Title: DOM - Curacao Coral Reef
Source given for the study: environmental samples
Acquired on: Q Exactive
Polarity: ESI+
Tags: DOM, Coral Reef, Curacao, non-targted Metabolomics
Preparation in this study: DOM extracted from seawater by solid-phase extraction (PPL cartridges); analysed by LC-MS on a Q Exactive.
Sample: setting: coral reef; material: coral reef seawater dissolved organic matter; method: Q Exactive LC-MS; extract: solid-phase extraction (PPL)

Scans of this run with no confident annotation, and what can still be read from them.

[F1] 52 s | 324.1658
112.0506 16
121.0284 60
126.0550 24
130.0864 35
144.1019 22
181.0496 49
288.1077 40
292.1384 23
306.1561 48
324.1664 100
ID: Likely formula C13H25NO8 ([M+H]+, ion C13H26NO8+). A better scan would help confirm this.
Peak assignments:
- 121.0284: C7H5O2+
- 126.0550: C6H8NO2+
- 130.0864: C6H12NO2+
- 144.1019: C7H14NO2+
- 292.1384: C12H22NO7+ (loss of CH4O)
- 306.1561: C13H24NO7+ (loss of H2O)
- 324.1664: C13H26NO8+ (precursor)

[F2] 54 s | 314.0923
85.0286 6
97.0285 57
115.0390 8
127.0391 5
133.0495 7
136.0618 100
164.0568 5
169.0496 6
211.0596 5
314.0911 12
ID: [M+H]+ of C11H15N5O4S; a weak lead is 5'-Deoxy-5'-(methylsulfinyl)adenosine, C[S+]([O-])CC1OC(n2cnc3c(N)ncnc32)C(O)C1O or something close to it.
Peak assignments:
- 85.0286: C4H5O2+
- 97.0285: C5H5O2+
- 115.0390: C5H7O3+
- 127.0391: C6H7O3+
- 133.0495: C5H9O4+
- 136.0618: C5H6N5+
- 164.0568: C6H6N5O+
- 169.0496: C8H9O4+
- 314.0911: C11H16N5O4S+ (precursor)
Chance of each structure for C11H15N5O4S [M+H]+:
- 5'-Deoxy-5'-(methylsulfinyl)adenosine, C[S+]([O-])CC1OC(n2cnc3c(N)ncnc32)C(O)C1O, p=0.10
- something else, p=0.90

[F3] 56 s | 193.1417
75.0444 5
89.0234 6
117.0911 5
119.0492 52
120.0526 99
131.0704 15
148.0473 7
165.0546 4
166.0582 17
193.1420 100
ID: Composition C12H18NO+; not identified further. What was isolated is the M+1 isotope of that ion.

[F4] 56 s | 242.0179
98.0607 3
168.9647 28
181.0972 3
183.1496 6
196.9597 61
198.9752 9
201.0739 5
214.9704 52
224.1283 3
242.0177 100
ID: Ion formula probably C10H13BrNO+.
Peak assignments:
- 98.0607: C5H8NO+
- 168.9647: C7H6Br+ (loss of C3H7NO)
- 196.9597: C8H6BrO+ (loss of C2H7N)
- 198.9752: C8H8BrO+ (loss of C2H5N)
- 242.0177: C10H13BrNO+ (precursor)
Chance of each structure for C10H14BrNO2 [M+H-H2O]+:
- CN(C)Cc1cc(Br)cc(CO)c1O (in silico), p=0.12
- something else, p=0.88

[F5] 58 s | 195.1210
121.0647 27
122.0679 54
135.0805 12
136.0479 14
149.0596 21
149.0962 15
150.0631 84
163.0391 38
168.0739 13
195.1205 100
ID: Composition C11H16NO2+; not identified further. What was isolated is the M+1 isotope of that ion.

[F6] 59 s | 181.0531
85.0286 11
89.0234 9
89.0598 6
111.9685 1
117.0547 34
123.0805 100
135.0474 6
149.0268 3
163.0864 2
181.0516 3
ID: Composition C6H13O4S+; not identified further. A better scan would help confirm this. Much of the strong signal is not assigned to this ion.

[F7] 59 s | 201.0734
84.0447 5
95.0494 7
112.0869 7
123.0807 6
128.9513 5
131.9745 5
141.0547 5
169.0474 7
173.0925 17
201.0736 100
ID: Neutral losses: CH4O to 169.0474. Small ions: 84.0447 C4H6NO+. No formula scored well. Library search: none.

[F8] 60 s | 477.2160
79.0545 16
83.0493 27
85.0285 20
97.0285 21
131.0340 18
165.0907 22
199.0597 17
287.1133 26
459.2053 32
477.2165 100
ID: Neutral losses: H2O to 459.2053. Small ions: 131.0340 C5H7O4+, 97.0285 C5H5O2+, 85.0285 C4H5O2+, 83.0493 C5H7O+, 79.0545 C6H7+. Ranked ion formulas (unconfirmed): C22H37O9S+ 0.41. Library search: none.

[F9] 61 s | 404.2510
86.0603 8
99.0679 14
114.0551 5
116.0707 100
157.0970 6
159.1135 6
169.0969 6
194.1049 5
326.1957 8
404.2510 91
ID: Ranked ion formulas (unconfirmed): C17H34N5O6+ 0.75. The first would be C17H33N5O6 as [M+H]+. If C17H34N5O6+: peaks explained: 169.0969 C8H13N2O2+, 159.1135 C7H15N2O2+, 157.0970 C7H13N2O2+, 116.0707 C5H10NO2+, 114.0551 C5H8NO2+, 86.0603 C4H8NO+. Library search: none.

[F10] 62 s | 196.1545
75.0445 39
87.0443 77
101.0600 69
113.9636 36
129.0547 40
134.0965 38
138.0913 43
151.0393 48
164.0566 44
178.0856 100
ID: Ion formula probably C8H22NO4+. A better scan would help confirm this.

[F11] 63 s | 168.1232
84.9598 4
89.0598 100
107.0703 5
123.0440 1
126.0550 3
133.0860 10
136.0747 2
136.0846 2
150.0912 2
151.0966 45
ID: Likely Triethylene glycol, OCCOCCOCCO (C6H14O4, [M+NH4]+). Likely class: Organooxygen compounds.
Peak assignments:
- 89.0598: C4H9O2+ from *CCOCCO
- 107.0703: C4H11O3+ from *OCCOCCO
- 133.0860: C6H13O3+ (loss of H2O + NH3)
- 151.0966: C6H15O4+ (loss of NH3)
Chance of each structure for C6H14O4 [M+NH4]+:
- Triethylene glycol, OCCOCCOCCO, p=0.80
- something else, p=0.20

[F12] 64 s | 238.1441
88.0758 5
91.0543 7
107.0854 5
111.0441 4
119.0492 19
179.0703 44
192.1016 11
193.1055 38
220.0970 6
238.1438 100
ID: Ion formula probably C13H20NO3+.
Peak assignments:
- 88.0758: C4H10NO+
- 91.0543: C7H7+
- 107.0854: C8H11+
- 111.0441: C6H7O2+
- 119.0492: C8H7O+
- 179.0703: C10H11O3+ (loss of C3H9N)
- 192.1016: C11H14NO2+ (loss of C2H6O)
- 238.1438: C13H20NO3+ (precursor)

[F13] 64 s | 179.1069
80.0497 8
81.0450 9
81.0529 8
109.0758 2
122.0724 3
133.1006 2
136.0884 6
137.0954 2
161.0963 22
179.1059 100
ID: Likely formula C11H14O2 ([M+H]+, ion C11H15O2+).
Peak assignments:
- 122.0724: C8H10O+•
- 133.1006: C10H13+ (loss of CH2O2)
- 136.0884: C9H12O+•
- 137.0954: C9H13O+ (loss of C2H2O)
- 161.0963: C11H13O+ (loss of H2O)
- 179.1059: C11H15O2+ (precursor)

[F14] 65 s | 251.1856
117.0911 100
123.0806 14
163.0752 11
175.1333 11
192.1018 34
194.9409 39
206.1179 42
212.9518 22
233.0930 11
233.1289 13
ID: Ion formula probably C12H27O5+.

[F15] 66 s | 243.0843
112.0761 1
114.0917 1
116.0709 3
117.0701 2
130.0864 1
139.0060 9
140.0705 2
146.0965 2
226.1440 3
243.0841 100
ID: Small ions: 140.0705 C7H10NO2+, 117.0701 C9H9+, 112.0761 C6H10NO+. No formula scored well. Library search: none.

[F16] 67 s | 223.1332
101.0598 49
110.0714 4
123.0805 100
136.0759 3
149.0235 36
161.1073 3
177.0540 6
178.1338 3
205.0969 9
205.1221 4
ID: Ion formula probably C13H19O3+. Another ion of the same compound would help confirm this.
Peak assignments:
- 101.0598: C5H9O2+
- 123.0805: C8H11O+

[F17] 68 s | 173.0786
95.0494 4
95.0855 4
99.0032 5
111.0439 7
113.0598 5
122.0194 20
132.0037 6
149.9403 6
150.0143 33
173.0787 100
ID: Ion formula probably C6H14NaO4+.

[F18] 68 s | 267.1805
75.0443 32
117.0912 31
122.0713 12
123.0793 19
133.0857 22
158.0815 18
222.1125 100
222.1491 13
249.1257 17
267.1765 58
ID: Ion formula probably C12H27O6+. A better scan would help confirm this.

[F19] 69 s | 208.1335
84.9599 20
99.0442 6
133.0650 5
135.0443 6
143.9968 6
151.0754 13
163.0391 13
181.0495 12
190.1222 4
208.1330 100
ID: Composition C12H18NO2+; not identified further.

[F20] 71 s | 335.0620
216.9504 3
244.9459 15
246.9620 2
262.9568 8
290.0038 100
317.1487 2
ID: Neutral losses: C2H7N to 290.0038. Ranked ion formulas (unconfirmed): C16H16ClN2O2S+ 0.77. The first would be C16H15ClN2O2S as [M+H]+. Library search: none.

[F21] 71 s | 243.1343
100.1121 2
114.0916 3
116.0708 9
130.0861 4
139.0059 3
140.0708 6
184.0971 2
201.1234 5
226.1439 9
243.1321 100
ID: Neutral losses: C2H2O to 201.1234, C5H7NO3 to 114.0916. Small ions: 140.0708 C7H10NO2+, 130.0861 C6H12NO2+, 116.0708 C5H10NO2+, 114.0916 C6H12NO+, 100.1121 C6H14N+. No formula scored well. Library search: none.

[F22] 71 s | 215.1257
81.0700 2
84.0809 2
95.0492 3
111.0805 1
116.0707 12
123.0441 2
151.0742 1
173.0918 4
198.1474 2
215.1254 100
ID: Small ions: 173.0918 C7H13N2O3+, 84.0809 C5H10N+. No formula scored well. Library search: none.

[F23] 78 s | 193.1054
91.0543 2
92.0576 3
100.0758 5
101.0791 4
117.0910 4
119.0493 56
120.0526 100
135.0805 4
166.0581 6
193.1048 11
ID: Composition C11H14NO2+; not identified further. What was isolated is the M+1 isotope of that ion.

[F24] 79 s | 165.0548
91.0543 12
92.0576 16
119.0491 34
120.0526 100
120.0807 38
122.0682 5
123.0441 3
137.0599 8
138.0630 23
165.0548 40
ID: Neutral losses: CH2O2 to 119.0491, C2H2O3 to 91.0543. Small ions: 91.0543 C7H7+. No formula scored well. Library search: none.

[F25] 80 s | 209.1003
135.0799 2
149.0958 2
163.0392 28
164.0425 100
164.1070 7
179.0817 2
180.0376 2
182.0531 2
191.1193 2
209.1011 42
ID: Composition C11H14NO3+; not identified further. What was isolated is the M+1 isotope of that ion.

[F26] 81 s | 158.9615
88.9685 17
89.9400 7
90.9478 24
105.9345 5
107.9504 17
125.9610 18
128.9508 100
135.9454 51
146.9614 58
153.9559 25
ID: Likely inorganic or metal-containing ion.

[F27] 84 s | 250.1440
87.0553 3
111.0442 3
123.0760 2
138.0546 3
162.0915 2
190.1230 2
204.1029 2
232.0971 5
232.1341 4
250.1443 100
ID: Composition C14H20NO3+; not identified further.
Peak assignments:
- 111.0442: C6H7O2+
- 138.0546: C7H8NO2+
- 162.0915: C10H12NO+ (loss of C4H8O2)
- 190.1230: C12H16NO+ (loss of C2H4O2)
- 204.1029: C12H14NO2+ (loss of C2H6O)
- 232.1341: C14H18NO2+ (loss of H2O)
- 250.1443: C14H20NO3+ (precursor)

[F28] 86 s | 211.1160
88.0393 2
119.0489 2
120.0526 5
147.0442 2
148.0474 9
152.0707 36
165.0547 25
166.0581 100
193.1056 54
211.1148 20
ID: Composition C11H16NO3+; not identified further. What was isolated is the M+1 isotope of that ion.

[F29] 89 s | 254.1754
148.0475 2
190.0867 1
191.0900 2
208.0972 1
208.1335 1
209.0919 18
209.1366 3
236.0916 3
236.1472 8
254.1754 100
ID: Ion formula probably C14H24NO3+. A better scan would help confirm this.

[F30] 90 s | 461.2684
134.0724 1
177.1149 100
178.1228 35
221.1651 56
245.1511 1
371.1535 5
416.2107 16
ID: Neutral losses: C2H7N to 416.2107. Ranked ion formulas (unconfirmed): C22H41N2O6S+ 0.12. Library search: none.

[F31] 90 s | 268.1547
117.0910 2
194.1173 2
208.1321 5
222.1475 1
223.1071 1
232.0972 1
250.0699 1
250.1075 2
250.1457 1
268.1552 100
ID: Ion formula probably C14H22NO4+.

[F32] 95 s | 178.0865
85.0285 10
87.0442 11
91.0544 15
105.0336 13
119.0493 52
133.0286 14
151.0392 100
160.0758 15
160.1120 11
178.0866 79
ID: Ion formula probably C10H12NO2+.
Peak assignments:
- 85.0285: C4H5O2+ (loss of C6H7N)
- 87.0442: C4H7O2+ (loss of C6H5N)
- 91.0544: C7H7+ (loss of C3H5NO2)
- 105.0336: C7H5O+ (loss of C3H7NO)
- 119.0493: C8H7O+ (loss of C2H5NO)
- 133.0286: C8H5O2+ (loss of C2H7N)
- 160.0758: C10H10NO+ (loss of H2O)
- 178.0866: C10H12NO2+ (precursor)

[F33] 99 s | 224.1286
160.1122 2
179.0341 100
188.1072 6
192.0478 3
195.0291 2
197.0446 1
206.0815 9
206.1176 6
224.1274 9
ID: Composition C12H18NO3+; not identified further. A better scan would help confirm this. Much of the strong signal is not assigned to this ion.

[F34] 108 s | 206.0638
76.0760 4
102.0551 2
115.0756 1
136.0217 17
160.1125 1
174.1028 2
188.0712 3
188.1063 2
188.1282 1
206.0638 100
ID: Small ions: 76.0760 C3H10NO+. Ranked ion formulas (unconfirmed): C11H12NOS+ 0.53. The first would be C11H11NOS as [M+H]+. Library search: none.
